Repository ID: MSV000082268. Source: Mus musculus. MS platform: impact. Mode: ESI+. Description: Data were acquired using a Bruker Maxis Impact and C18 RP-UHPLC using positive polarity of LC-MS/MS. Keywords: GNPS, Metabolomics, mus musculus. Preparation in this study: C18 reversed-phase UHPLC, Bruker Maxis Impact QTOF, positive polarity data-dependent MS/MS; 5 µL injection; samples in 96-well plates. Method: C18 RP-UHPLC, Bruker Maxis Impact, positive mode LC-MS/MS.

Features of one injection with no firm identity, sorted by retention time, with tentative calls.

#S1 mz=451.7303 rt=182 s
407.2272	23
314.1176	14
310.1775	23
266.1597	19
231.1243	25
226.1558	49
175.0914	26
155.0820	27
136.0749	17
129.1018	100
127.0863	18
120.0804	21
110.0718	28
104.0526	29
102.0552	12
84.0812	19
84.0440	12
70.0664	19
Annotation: Small ions: 120.0804 C8H10N+, 102.0552 C4H8NO2+, 84.0812 C5H10N+, 84.0440 C4H6NO+. No formula scored well. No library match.

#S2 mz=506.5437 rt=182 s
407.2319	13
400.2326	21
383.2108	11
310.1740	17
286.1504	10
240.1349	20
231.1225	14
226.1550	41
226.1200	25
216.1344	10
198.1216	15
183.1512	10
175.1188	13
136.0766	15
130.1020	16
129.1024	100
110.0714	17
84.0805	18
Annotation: Small ions: 136.0766 C8H10NO+, 84.0805 C5H10N+. No formula scored well. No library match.

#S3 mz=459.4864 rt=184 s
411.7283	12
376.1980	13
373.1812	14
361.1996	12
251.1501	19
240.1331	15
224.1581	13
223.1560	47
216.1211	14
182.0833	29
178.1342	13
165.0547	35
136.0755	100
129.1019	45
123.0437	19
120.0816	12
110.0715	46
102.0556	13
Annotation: Small ions: 120.0816 C8H10N+, 102.0556 C4H8NO2+. No formula scored well. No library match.

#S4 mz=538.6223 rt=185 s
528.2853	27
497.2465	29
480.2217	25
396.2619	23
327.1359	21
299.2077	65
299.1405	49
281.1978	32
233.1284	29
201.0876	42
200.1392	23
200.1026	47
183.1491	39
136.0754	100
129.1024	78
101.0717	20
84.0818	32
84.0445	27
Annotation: Small ions: 101.0717 C4H9N2O+, 84.0818 C5H10N+, 84.0445 C4H6NO+. No formula scored well. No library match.

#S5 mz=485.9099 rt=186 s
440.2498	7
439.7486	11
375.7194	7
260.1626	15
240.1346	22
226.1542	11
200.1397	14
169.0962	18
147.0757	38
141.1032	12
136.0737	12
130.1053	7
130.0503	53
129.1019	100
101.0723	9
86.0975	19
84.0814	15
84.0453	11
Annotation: Small ions: 147.0757 C5H11N2O3+, 141.1032 C7H13N2O+, 130.0503 C5H8NO3+, 86.0975 C5H12N+, 84.0814 C5H10N+, 84.0453 C4H6NO+. No formula scored well. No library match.

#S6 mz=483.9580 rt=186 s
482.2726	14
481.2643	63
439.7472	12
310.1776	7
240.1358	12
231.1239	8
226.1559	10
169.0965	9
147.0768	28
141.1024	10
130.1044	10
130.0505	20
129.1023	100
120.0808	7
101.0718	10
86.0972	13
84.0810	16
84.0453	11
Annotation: Small ions: 120.0808 C8H10N+, 101.0718 C4H9N2O+, 86.0972 C5H12N+, 84.0810 C5H10N+, 84.0453 C4H6NO+. No formula scored well. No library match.

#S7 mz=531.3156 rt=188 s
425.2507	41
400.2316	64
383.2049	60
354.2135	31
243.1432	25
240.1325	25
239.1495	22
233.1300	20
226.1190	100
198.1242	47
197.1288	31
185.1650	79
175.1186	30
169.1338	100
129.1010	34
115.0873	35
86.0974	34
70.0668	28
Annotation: Small ions: 115.0873 C5H11N2O+, 86.0974 C5H12N+. No formula scored well. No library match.

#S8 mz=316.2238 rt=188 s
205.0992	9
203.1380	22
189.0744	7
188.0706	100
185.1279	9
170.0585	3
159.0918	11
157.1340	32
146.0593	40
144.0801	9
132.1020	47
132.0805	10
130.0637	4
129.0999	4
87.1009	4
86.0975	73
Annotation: Likely formula C15H29N3O4 ([M+H]+, ion C15H30N3O4+). Confidence 0.97.
Ranked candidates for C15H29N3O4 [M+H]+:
  0.13 Leu-Ala-Leu, CC(C)CC(N)C(=O)NC(C)C(=O)NC(CC(C)C)C(=O)O
  0.04 Leu-Ala-Ile, CCC(C)C(NC(=O)C(C)NC(=O)C(N)CC(C)C)C(=O)O
  0.04 Ile-Ala-Leu, CCC(C)C(N)C(=O)NC(C)C(=O)NC(CC(C)C)C(=O)O
  0.03 Ile-Ala-Ile, CCC(C)C(N)C(=O)NC(C)C(=O)NC(C(=O)O)C(C)CC
  0.76 not listed
Annotated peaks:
  203.1380 C9H19N2O3+ (C6H11NO lost)
  185.1279 C9H17N2O2+ (C6H13NO2 lost)
  159.0918 C10H11N2+ (C5H19NO4 lost)
  157.1340 C8H17N2O+ (C7H13NO3 lost)
  146.0593 C9H8NO+ (C6H22N2O3 lost)
  144.0801 C10H10N+ (C5H20N2O4 lost)
  132.1020 C6H14NO2+ (C9H16N2O2 lost)
  132.0805 C9H10N+ (C6H20N2O4 lost)
  86.0975 C5H12N+

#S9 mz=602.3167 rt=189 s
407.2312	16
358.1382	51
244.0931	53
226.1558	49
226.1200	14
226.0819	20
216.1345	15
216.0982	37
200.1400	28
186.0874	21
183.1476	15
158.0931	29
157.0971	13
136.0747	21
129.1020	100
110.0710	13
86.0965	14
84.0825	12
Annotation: [M+H]+ of C25H43N7O10; a weak lead is CC(C)CC(NC(=O)C(CC(C)C)NC(=O)C(CC(N)=O)NC(=O)C(CCC(=O)O)NC(=O)C(N)CC(N)=O)C(=O)O or something close to it. This scan alone may not settle the call. Confidence 0.51.
Ranked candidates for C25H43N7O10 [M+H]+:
  0.16 CC(C)CC(NC(=O)C(CC(C)C)NC(=O)C(CC(N)=O)NC(=O)C(CCC(=O)O)NC(=O)C(N)CC(N)=O)C(=O)O
  0.84 not listed
Annotated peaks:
  358.1382 C13H20N5O7+
  226.1558 C11H20N3O2+
  216.1345 C9H18N3O3+
  200.1400 C9H18N3O2+
  186.0874 C7H12N3O3+
  158.0931 C6H12N3O2+
  157.0971 C7H13N2O2+
  136.0747 C8H10NO+
  129.1020 C6H13N2O+
  110.0710 C5H8N3+
  86.0965 C5H12N+

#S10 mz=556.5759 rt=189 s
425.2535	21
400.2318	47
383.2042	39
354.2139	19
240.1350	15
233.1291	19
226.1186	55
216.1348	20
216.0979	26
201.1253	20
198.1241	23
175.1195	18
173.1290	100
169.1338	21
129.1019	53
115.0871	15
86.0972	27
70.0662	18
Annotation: Small ions: 115.0871 C5H11N2O+, 86.0972 C5H12N+, 70.0662 C4H8N+. No formula scored well. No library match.

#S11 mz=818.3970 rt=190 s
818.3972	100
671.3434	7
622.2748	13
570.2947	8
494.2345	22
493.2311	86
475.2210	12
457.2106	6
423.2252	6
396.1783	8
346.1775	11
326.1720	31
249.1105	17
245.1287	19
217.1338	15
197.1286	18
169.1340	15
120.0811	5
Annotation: Likely formula C38H55N7O13 ([M+H]+, ion C38H56N7O13+). Confidence 0.87.
Ranked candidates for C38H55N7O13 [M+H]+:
  0.19 CC(C)C(NC(=O)C1CCCN1)C(=O)NC(CCC(=O)O)C(=O)N1CCCC1C(=O)NC(Cc1ccccc1)C(=O)NC(C(=O)NC(CCC(=O)O)C(=O)O)C(C)O (in silico)
  0.81 not listed
Annotated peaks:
  818.3972 C38H56N7O13+ precursor
  245.1287 C14H17N2O2+
  217.1338 C13H17N2O+
  197.1286 C10H17N2O2+
  169.1340 C9H17N2O+
  120.0811 C8H10N+

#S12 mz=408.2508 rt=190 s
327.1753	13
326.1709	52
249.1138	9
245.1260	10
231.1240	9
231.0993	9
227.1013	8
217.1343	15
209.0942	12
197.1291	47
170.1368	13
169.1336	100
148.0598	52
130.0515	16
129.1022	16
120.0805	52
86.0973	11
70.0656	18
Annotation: Likely formula C21H33N3O5 ([M+H]+, ion C21H34N3O5+). This scan alone may not settle the call. Confidence 0.72.
Ranked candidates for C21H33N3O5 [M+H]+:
  0.10 Ile-Ile-Tyr, CCC(C)C(N)C(=O)NC(C(=O)NC(Cc1ccc(O)cc1)C(=O)O)C(C)CC
  0.06 Ile-Leu-Tyr, CCC(C)C(N)C(=O)NC(CC(C)C)C(=O)NC(Cc1ccc(O)cc1)C(=O)O
  0.05 Leu-Leu-Tyr, CC(C)CC(N)C(=O)NC(CC(C)C)C(=O)NC(Cc1ccc(O)cc1)C(=O)O
  0.04 Leu-Ile-Tyr, CCC(C)C(NC(=O)C(N)CC(C)C)C(=O)NC(Cc1ccc(O)cc1)C(=O)O
  0.75 not listed
Annotated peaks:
  326.1709 C15H24N3O5+ (C6H10 lost)
  249.1138 C14H17O4+ (C7H17N3O lost)
  231.1240 C11H19O5+ (C10H15N3 lost)
  227.1013 C10H15N2O4+ (C11H19NO lost)
  217.1343 C13H17N2O+ (C8H17NO4 lost)
  209.0942 C13H11N3+•
  197.1291 C10H17N2O2+
  169.1336 C9H17N2O+
  148.0598 C5H10NO4+
  130.0515 C8H6N2+•
  129.1022 C6H13N2O+
  120.0805 C8H10N+
  86.0973 C5H12N+
  70.0656 C4H8N+

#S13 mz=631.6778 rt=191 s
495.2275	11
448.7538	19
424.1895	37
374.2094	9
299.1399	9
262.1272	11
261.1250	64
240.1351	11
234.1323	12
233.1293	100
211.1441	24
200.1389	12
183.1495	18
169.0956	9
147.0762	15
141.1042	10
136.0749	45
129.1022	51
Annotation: No formula scored well. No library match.

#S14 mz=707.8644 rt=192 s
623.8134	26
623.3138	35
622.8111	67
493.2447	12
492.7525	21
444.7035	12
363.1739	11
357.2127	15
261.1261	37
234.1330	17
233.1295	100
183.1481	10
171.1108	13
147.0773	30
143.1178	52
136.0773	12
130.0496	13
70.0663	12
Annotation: Small ions: 130.0496 C5H8NO3+, 70.0663 C4H8N+. No formula scored well. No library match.

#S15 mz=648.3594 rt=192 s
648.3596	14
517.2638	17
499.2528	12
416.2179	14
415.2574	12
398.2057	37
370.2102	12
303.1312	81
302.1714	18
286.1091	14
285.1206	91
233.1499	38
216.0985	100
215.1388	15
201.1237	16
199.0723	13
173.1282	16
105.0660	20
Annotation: Likely formula C27H49N7O11 ([M+H]+, ion C27H50N7O11+). Confidence 0.80.
Annotated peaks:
  648.3596 C27H50N7O11+ precursor
  398.2057 C17H28N5O6+
  370.2102 C16H28N5O5+
  215.1388 C10H19N2O3+
  201.1237 C9H17N2O3+
  173.1282 C8H17N2O2+
  105.0660 C3H9N2O2+

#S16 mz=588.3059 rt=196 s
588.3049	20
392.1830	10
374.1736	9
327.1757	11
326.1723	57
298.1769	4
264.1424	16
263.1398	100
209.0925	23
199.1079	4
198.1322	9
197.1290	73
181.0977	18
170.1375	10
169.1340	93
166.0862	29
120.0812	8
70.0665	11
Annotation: Likely CC(C)C(NC(=O)C1CCCN1)C(=O)NC(CCC(=O)O)C(=O)N1CCCC1C(=O)NC(Cc1ccccc1)C(=O)O or a close isomer (C29H41N5O8, [M+H]+). Class: Polypeptides. Confidence 0.80.
Ranked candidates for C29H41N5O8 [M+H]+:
  0.80 CC(C)C(NC(=O)C1CCCN1)C(=O)NC(CCC(=O)O)C(=O)N1CCCC1C(=O)NC(Cc1ccccc1)C(=O)O
  0.20 not listed
Annotated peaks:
  588.3049 C29H42N5O8+ precursor
  374.1736 C19H24N3O5+
  263.1398 C14H19N2O3+
  209.0925 C10H13N2O3+
  197.1290 C10H17N2O2+
  181.0977 C9H13N2O2+
  169.1340 C9H17N2O+
  166.0862 C9H12NO2+
  120.0812 C8H10N+

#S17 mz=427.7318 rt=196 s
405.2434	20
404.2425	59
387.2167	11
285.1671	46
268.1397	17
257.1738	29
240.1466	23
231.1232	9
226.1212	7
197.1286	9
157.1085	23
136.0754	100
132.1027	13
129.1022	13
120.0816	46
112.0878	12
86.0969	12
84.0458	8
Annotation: Small ions: 132.1027 C6H14NO2+, 120.0816 C8H10N+, 86.0969 C5H12N+. No formula scored well. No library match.

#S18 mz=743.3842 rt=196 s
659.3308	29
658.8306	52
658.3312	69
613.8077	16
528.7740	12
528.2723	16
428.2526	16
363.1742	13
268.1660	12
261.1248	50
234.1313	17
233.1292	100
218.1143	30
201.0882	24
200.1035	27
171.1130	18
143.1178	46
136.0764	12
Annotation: Small ions: 136.0764 C8H10NO+. No formula scored well. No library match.

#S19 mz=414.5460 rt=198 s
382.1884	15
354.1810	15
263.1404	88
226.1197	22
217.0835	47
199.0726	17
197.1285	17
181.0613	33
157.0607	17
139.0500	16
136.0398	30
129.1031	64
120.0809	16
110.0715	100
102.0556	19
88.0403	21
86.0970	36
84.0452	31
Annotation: Small ions: 129.1031 C6H13N2O+, 120.0809 C8H10N+, 102.0556 C4H8NO2+, 88.0403 C3H6NO2+, 86.0970 C5H12N+, 84.0452 C4H6NO+. No formula scored well. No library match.

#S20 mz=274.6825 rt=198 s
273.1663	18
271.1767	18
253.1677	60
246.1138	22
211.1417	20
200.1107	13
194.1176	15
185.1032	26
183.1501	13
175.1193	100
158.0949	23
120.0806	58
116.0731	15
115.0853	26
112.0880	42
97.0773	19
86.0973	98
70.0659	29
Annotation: Small ions: 70.0659 C4H8N+. No formula scored well. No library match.

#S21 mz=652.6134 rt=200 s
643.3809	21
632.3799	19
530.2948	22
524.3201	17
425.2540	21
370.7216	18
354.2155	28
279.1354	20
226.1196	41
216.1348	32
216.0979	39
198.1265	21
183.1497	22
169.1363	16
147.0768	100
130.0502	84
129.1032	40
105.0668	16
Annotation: Small ions: 130.0502 C5H8NO3+, 129.1032 C6H13N2O+. No formula scored well. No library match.

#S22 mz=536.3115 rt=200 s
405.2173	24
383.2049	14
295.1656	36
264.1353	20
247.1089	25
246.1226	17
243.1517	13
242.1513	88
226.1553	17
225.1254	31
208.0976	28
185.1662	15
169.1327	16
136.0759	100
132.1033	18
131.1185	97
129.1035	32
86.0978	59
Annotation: Ion formula probably C26H42N5O7+. This scan alone may not settle the call. Confidence 0.73.
Annotated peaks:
  405.2173 C25H29N2O3+ (CH13N3O4 lost)
  383.2049 C20H31O7+ (C6H11N5 lost)
  295.1656 C15H23N2O4+
  247.1089 C13H15N2O3+
  246.1226 C13H16N3O2+
  226.1553 C11H20N3O2+
  225.1254 C14H15N3+•
  208.0976 C11H14NO3+
  169.1327 C9H17N2O+
  136.0759 C8H10NO+
  131.1185 C6H15N2O+

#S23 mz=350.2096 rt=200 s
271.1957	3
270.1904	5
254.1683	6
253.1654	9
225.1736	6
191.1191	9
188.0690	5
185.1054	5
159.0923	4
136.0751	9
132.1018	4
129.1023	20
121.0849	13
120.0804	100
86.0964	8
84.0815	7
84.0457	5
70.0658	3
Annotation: Likely formula C18H27N3O4 ([M+H]+, ion C18H28N3O4+). Confidence 0.91.
Ranked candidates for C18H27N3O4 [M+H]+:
  0.10 Phe-Ala-Ile, CCC(C)C(NC(=O)C(C)NC(=O)C(N)Cc1ccccc1)C(=O)O
  0.05 Ala-Phe-Leu, CC(C)CC(NC(=O)C(Cc1ccccc1)NC(=O)C(C)N)C(=O)O
  0.85 not listed
Annotated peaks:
  191.1191 C11H15N2O+ (C7H13NO3 lost)
  188.0690 C11H10NO2+ (C7H18N2O2 lost)
  159.0923 C10H11N2+ (C8H17NO4 lost)
  136.0751 C8H10NO+
  129.1023 C6H13N2O+
  120.0804 C8H10N+
  86.0964 C5H12N+
  84.0815 C5H10N+

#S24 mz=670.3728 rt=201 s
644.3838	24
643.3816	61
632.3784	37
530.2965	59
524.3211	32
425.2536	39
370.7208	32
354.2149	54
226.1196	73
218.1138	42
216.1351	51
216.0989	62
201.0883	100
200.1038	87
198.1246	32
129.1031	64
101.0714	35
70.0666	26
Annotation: Small ions: 129.1031 C6H13N2O+, 101.0714 C4H9N2O+. No formula scored well. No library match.

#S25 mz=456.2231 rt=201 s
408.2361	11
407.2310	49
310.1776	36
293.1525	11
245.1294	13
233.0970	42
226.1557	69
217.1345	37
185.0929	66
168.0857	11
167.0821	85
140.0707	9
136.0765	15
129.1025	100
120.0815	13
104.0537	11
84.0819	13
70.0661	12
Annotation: Small ions: 136.0765 C8H10NO+, 120.0815 C8H10N+, 84.0819 C5H10N+, 70.0661 C4H8N+. No formula scored well. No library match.
